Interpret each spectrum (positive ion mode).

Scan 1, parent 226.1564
84.0813:27[C5H10N+] 86.0957:8[C5H12N+] 98.0603:5[C5H8NO+] 99.0920:6[C5H11N2+] 112.0848:15 120.0802:13[C8H10N+] 125.0709:33[C6H9N2O+] 127.0859:8[C6H11N2O+ loss of C5H9NO] 136.0772:7 153.0653:6[C7H9N2O2+ loss of C4H11N] 154.0763:23 156.0802:6 181.1320:14 182.1327:5 209.1297:97[C11H17N2O2+ loss of NH3] 210.1301:8 211.1449:21 226.1570:100[precursor]
Assignment: C11H20N3O2+; most likely C11H19N3O2 as [M+H]+. No structure assigned. A better scan would help confirm this. Observed at 0.5 min.
Possible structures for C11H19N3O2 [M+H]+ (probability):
- NCCCCC1NC(=O)C2CCCN2C1=O: 34%
- none of these: 66%

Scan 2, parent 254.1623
84.0809:3 98.0601:8[C5H8NO+] 122.0969:3 125.0714:13[C6H9N2O+] 126.0750:2 137.0475:2 154.0753:2 166.1349:3 167.1192:21[C9H15N2O+ loss of C2H5N3O] 168.1216:3 194.1303:11[C10H16N3O+ loss of CH4N2O] 195.1141:81[C10H15N2O2+ loss of CH5N3] 196.1182:8 197.1270:2 237.1357:3 254.1630:100[precursor]
Assignment: [M+H]+ of C11H19N5O2; a weak lead is Verpacamide A, NC(N)=NCCCC1NC(=O)C2CCCN2C1=O or something close to it. Class: Carboxylic acids and derivatives. Observed at 0.6 min.
Possible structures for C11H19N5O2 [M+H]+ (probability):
- Verpacamide A, NC(N)=NCCCC1NC(=O)C2CCCN2C1=O: 58%
- none of these: 42%

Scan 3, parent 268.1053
84.0812:5[C5H10N+] 86.0969:2 110.0731:2 119.0351:7 120.0828:3 135.0306:4[C5H3N4O+] 136.0628:100[C5H6N5+ protonated adenine] 137.0472:19[C7H7NO2+•] 152.0580:18 268.1066:11[precursor]
Assignment: Likely Adenosine, Nc1ncnc2c1ncn2C1OC(CO)C(O)C1O (C10H13N5O4, [M+H]+). Class: Purine nucleosides. Observed at 0.6 min.
Possible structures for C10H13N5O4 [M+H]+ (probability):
- Adenosine, Nc1ncnc2c1ncn2C1OC(CO)C(O)C1O: 77%
- none of these: 23%

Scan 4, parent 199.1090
86.0962:8[C5H12N+] 97.0731:3 109.0766:4[C6H9N2+ loss of C3H6O3] 120.0815:13[C8H10N+ loss of CH5NO3] 121.0751:4 123.0821:5 125.0711:3[C6H9N2O+ loss of C3H6O2] 129.1018:4[C6H13N2O+ loss of C3H2O2] 136.0735:3 137.0700:4 139.0091:3 153.1030:28[C8H13N2O+ loss of CH2O2] 156.0802:5 163.0896:3 175.1206:8 181.0976:21[C9H13N2O2+ loss of H2O] 195.7758:3 199.1093:100[precursor]
Assignment: Tentative composition C9H15N2O3+. Observed at 0.6 min.

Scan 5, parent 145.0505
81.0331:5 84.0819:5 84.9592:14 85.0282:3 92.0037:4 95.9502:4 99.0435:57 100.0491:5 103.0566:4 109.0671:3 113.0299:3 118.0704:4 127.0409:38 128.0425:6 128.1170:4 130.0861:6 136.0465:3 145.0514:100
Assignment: Neutral losses: H2O to 127.0409. Low-mass fragments fit 85.0282 C4H5O2+. No confident formula. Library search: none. Observed at 0.6 min.

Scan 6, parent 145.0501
84.9596:22 89.0174:4 99.0450:63[C5H7O2+ loss of CH2O2] 100.0488:2 103.0603:4 107.0720:3 109.0282:4[C6H5O2+ loss of 2 H2O] 114.9511:2 115.9700:3 118.0655:3 125.9903:3 127.0394:40[C6H7O3+ loss of H2O] 128.0468:3 129.0422:2 129.9671:3 130.0239:3 130.0888:6 145.0511:100[precursor]
Assignment: Ion formula C6H9O4+; adduct and structure open. A better scan would help confirm this. Observed at 0.6 min.

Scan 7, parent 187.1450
84.0807:38[C5H10N+] 84.9624:3 86.0970:100[C5H12N+] 87.1008:14 108.0461:5 109.0684:5 112.0752:13[C6H10NO+ loss of C3H9NO] 120.0842:4 129.1025:37[C6H13N2O+ loss of C3H6O] 130.0878:20 135.0898:3 142.1203:5 144.0698:4 147.1139:49[C6H15N2O2+ loss of C3H4] 154.0983:11 163.9372:6 165.8494:4 170.0630:10
Assignment: C9H19N2O2+; most likely C9H18N2O2 as [M+H]+. No structure assigned. Observed at 0.6 min.

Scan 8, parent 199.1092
84.0462:3 84.0811:7[C5H10N+] 86.0974:11[C5H12N+] 97.0757:2[C5H9N2+] 110.0727:5 120.0827:8 121.0780:2 123.0800:4[C8H11O+ loss of CH4N2O2] 125.0721:9[C6H9N2O+ loss of C3H6O2] 129.1020:7[C6H13N2O+ loss of C3H2O2] 135.0919:3[C8H11N2+ loss of CH2O2 + H2O] 153.1036:28 154.1051:5 156.0768:9 163.0882:8 171.1124:4[C8H15N2O2+ loss of CO] 181.0981:23[C9H13N2O2+ loss of H2O] 199.1084:100[precursor]
Assignment: Ion formula C9H15N2O3+; adduct and structure open. Observed at 0.6 min.

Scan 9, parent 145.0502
81.0338:9[C5H5O+ loss of CH2O2 + H2O] 85.0283:4[C4H5O2+ loss of C2H4O2] 86.0750:4 99.0448:52[C5H7O2+ loss of CH2O2] 100.1124:5 103.0712:5 110.0119:5 114.9519:6 121.9682:4 122.0222:11 122.1035:4 124.0865:4 126.8741:4 127.0067:4 127.0393:45[C6H7O3+ loss of H2O] 131.0531:4 140.9552:4 145.0510:100[precursor]
Assignment: Ion formula C6H9O4+; adduct and structure open. A better scan would help confirm this. Observed at 0.6 min.

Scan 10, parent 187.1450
84.0819:22[C5H10N+] 85.0667:2 86.0965:100[C5H12N+] 87.1016:3 101.1088:2 110.0685:2 112.0861:3 120.0806:5[C8H10N+ loss of CH9NO2] 125.0981:2 129.1033:13[C6H13N2O+ loss of C3H6O] 130.0865:14[C6H12NO2+ loss of C3H7N] 142.1258:3 144.0821:3 147.1129:35[C6H15N2O2+ loss of C3H4] 175.1262:3 180.1118:4 187.1441:8[precursor]
Assignment: C9H19N2O2+; most likely C9H18N2O2 as [M+H]+. No structure assigned. Observed at 0.6 min.

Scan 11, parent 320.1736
84.0810:50[C5H10N+] 85.0300:17 86.0965:51[C5H12N+] 98.0596:13[C5H8NO+] 107.0495:27[C7H7O+] 110.0724:50[C5H8N3+] 120.0812:65[C8H10N+] 127.0877:13[C6H11N2O+] 129.1052:27 136.0727:15[C3H10N3O3+] 158.0920:23[C6H12N3O2+] 166.0903:30 175.1193:13[C6H15N4O2+] 197.1084:17[C13H13N2+] 233.1267:23[C11H15N5O+•] 261.1223:80 262.1257:25 320.1730:100[precursor]
Assignment: Tentative composition C15H22N5O3+. A better scan would help confirm this. Observed at 0.7 min.

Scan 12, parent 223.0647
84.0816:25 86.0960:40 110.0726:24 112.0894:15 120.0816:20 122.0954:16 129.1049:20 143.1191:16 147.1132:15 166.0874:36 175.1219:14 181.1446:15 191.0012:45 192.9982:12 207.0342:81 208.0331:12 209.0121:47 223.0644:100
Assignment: Low-mass fragments fit 120.0816 C8H10N+, 84.0816 C5H10N+. No confident formula. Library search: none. Observed at 0.7 min.

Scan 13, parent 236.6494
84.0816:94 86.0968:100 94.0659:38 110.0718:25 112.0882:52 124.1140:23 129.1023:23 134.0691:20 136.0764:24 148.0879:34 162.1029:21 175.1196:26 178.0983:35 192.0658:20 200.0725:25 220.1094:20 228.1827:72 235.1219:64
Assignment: No confident formula. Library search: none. Observed at 0.7 min.

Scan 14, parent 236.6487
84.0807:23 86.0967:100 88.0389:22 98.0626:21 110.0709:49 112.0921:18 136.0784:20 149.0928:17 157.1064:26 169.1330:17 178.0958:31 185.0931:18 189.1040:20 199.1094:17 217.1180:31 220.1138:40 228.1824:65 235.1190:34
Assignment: No confident formula. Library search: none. Observed at 0.7 min.

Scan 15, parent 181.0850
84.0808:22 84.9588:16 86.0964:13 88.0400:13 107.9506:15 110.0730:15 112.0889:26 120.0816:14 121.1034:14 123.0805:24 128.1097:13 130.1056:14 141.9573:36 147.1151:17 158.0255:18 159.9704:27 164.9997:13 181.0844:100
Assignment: No confident formula. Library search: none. Observed at 0.7 min.

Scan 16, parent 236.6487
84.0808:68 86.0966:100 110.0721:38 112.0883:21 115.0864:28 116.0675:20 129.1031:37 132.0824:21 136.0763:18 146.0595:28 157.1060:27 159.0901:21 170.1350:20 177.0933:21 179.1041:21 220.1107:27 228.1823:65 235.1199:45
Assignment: No confident formula. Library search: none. Observed at 0.7 min.

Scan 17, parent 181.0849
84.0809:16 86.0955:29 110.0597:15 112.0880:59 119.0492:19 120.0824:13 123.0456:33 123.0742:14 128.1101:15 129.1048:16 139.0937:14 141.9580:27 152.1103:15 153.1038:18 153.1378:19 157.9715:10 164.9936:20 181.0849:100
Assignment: No confident formula. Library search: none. Observed at 0.7 min.

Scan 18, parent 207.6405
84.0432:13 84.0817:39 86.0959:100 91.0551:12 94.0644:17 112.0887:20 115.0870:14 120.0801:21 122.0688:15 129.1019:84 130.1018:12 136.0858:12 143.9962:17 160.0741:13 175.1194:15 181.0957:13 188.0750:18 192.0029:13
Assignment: No confident formula. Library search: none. Observed at 0.7 min.

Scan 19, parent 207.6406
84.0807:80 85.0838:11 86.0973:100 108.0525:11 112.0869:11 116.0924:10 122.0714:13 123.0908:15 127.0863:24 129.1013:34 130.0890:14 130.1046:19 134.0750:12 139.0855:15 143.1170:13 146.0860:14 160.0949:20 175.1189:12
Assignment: No confident formula. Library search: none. Observed at 0.7 min.

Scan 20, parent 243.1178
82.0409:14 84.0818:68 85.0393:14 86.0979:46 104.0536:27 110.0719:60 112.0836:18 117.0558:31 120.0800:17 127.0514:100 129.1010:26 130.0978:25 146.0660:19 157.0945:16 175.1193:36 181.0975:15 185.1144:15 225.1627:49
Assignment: Low-mass fragments fit 85.0393 C3H5N2O+, 84.0818 C5H10N+. No confident formula. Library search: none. Observed at 0.7 min.

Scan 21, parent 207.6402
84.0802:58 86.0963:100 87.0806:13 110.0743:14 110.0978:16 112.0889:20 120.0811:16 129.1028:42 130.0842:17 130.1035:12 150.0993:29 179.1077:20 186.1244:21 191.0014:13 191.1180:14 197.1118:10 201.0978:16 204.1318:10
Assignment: No confident formula. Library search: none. Observed at 0.8 min.

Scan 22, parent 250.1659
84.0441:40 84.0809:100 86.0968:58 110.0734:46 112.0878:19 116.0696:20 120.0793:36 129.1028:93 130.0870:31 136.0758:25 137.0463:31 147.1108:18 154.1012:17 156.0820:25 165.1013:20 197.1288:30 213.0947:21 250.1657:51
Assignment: Low-mass fragments fit 130.0870 C6H12NO2+, 129.1028 C6H13N2O+, 86.0968 C5H12N+, 84.0809 C5H10N+. No confident formula. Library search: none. Observed at 0.8 min.

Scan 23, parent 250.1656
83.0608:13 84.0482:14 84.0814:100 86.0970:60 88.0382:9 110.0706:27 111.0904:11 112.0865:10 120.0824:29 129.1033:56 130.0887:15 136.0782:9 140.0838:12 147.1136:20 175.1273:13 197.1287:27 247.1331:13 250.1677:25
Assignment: Low-mass fragments fit 129.1033 C6H13N2O+, 112.0865 C5H10N3+, 86.0970 C5H12N+, 84.0814 C5H10N+, 83.0608 C4H7N2+. No confident formula. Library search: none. Observed at 0.8 min.

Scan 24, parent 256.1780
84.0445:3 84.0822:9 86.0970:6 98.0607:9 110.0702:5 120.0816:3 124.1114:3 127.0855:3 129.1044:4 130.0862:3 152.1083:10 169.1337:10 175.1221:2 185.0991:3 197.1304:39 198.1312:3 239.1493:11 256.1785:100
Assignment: C11H22N5O2+; most likely C11H21N5O2 as [M+H]+. No structure assigned. Observed at 0.8 min.

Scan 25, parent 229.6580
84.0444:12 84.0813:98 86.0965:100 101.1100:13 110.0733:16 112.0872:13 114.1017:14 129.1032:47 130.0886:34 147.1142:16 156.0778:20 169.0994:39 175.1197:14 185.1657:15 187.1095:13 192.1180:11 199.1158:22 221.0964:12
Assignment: No confident formula. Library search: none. Observed at 0.8 min.

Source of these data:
Species: Eggerthella lenta
Acquired on: maXis
Preparation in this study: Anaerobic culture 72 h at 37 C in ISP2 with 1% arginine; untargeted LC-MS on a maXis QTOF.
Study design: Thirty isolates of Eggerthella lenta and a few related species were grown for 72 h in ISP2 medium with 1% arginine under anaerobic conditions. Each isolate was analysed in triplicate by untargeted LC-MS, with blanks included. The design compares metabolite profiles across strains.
Sample: time: 72 h; method: maXis; strain: CC86D54; medium: ISP2 with 1% arginine; setting: anaerobic, 37 C
Title: UCSF E lenta cultures of 30 isolates
Tags: culture
